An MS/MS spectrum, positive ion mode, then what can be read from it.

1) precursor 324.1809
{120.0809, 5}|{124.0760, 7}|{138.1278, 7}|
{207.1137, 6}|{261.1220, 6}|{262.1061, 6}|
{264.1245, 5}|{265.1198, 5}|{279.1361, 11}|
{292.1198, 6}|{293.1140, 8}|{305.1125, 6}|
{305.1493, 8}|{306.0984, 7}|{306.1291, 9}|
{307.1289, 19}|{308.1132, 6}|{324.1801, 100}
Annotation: Composition C17H26NO5+; not identified further. A better scan would help confirm this. tR 3.5 min.

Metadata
Listed for the study as a whole: Synechococcus, environmental samples
Acquired on: Q Exactive
Material: marine DOM
Method: Neg mode, MS1
Project: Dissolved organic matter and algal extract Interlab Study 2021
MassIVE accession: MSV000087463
